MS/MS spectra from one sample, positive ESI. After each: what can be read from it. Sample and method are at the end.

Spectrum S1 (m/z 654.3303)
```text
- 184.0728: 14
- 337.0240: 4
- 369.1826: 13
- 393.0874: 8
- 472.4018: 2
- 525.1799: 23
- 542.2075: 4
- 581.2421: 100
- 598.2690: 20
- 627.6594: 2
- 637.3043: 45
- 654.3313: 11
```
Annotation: Tentative composition C33H54NO8P2+. (p = 0.58). RT = 478 s.
Fragment ions: m/z 184.0728 C5H15NO4P+; m/z 369.1826 C19H30O5P+; m/z 393.0874 C15H23O8P2+; m/z 525.1799 C25H35O8P2+; m/z 542.2075 C25H38NO8P2+; m/z 581.2421 C29H43O8P2+ (C4H11N lost); m/z 598.2690 C29H46NO8P2+ (C4H8 lost); m/z 637.3043 C33H51O8P2+ (NH3 lost); m/z 654.3313 precursor

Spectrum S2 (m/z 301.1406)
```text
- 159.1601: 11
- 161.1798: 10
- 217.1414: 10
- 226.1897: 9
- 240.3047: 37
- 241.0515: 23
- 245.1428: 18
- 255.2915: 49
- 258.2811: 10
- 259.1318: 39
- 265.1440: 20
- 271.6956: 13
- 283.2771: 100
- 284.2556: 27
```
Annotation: Tentative composition C16H22NaO4+. Much of the strong signal is not assigned to this ion. RT = 431 s

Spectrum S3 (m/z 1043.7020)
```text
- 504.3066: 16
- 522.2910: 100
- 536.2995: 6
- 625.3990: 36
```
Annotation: Tentative composition C52H105N2O14P2+. A better scan would help confirm this. Much of the strong signal is not assigned to this ion. RT = 473 s

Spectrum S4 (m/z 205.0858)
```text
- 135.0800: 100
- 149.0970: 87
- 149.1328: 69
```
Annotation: Tentative composition C12H13O3+. RT = 429 s

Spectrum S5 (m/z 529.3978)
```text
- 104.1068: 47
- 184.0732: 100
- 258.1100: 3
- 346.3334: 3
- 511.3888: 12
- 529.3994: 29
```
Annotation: Tentative formulas, best first: C32H53N2O4+ (89% of fragment height); C25H58N2O7P+ (96% of fragment height). If right, neutral C32H52N2O4, [M+H]+. Assuming C32H53N2O4+: assigned ions: 511.3888 C32H51N2O3+, 104.1068 C5H14NO+. Precursor loses H2O to 511.3888. RT = 466 s

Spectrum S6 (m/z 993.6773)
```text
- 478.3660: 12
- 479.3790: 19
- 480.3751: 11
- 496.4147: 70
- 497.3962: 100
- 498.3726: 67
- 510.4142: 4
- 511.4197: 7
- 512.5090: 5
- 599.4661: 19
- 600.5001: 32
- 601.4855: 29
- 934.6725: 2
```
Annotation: Tentative composition C48H101N2O14P2+. What was isolated is the M+2 isotope of that ion. (p = 0.80). RT = 456 s

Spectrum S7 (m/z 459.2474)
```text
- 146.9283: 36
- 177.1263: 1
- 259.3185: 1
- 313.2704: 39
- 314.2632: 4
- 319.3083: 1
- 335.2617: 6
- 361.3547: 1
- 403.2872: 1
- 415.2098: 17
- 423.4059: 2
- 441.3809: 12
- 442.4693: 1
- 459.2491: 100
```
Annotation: Tentative composition C21H41NaO7P+. A better scan would help confirm this. RT = 463 s

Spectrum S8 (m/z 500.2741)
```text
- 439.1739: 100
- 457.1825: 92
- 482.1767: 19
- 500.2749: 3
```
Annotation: Composition C23H44NNaO7P+; not identified further. A better scan would help confirm this. Much of the strong signal is not assigned to this ion. RT = 426 s

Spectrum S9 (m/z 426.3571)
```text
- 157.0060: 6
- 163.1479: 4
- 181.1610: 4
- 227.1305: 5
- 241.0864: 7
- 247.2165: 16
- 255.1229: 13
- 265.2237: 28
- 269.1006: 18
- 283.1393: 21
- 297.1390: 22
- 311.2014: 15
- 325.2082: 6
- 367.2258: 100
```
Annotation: Tentative composition C25H48NO4+. A better scan would help confirm this. Much of the strong signal is not assigned to this ion. RT = 452 s

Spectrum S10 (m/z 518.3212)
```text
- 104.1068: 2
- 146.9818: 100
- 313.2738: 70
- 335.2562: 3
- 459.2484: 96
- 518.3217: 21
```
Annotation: A weak lead: LPC 16:0, C24H50NO7P, [M+Na]+. (p = 0.64). RT = 436 s.
Fragment ions: m/z 146.9818 C2H5NaO4P+; m/z 313.2738 C19H37O3+; m/z 459.2484 C21H41NaO7P+ (C3H9N lost); m/z 518.3217 precursor

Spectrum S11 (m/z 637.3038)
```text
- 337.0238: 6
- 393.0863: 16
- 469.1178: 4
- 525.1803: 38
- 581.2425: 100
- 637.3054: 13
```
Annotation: Tentative composition C33H51O8P2+. Another ion of the same compound would help confirm this. (p = 0.72). RT = 477 s.
Fragment ions: m/z 337.0238 C11H15O8P2+; m/z 393.0863 C15H23O8P2+; m/z 469.1178 C21H27O8P2+; m/z 525.1803 C25H35O8P2+; m/z 581.2425 C29H43O8P2+ (C4H8 lost); m/z 637.3054 precursor

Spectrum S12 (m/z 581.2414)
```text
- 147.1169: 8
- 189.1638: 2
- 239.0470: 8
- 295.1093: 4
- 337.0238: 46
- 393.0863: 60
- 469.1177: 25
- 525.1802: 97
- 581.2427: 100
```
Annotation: Tentative formulas, best first: C29H43O8P2+ (100% of fragment height). Precursor loses C4H8 to 525.1802. Small ions: 147.1169 C11H15+. RT = 481 s

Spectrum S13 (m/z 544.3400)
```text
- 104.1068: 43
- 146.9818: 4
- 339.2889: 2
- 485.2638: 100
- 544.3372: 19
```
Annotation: Probably LPC 20:4, C28H50NO7P, as [M+H]+. (p = 0.87). RT = 472 s.
Fragment ions: m/z 104.1068 C5H14NO+; m/z 485.2638 C25H42O7P+ (C3H9N lost); m/z 544.3372 precursor

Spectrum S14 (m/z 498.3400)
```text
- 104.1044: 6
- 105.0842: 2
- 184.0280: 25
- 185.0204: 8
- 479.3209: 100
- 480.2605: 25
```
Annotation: Tentative composition C27H48NO7+. A better scan would help confirm this. RT = 453 s

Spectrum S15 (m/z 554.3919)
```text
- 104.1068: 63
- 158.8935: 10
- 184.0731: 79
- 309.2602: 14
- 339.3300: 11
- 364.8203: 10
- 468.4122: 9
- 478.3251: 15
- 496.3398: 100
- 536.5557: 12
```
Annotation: Tentative composition C26H57N3O7P+. (p = 0.72). RT = 453 s.
Fragment ions: m/z 104.1068 C5H14NO+; m/z 184.0731 C5H15NO4P+; m/z 496.3398 C24H51NO7P+ (C2H6N2 lost)

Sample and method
Source: Homo sapiens
MS platform: LTQ Velos ETD
This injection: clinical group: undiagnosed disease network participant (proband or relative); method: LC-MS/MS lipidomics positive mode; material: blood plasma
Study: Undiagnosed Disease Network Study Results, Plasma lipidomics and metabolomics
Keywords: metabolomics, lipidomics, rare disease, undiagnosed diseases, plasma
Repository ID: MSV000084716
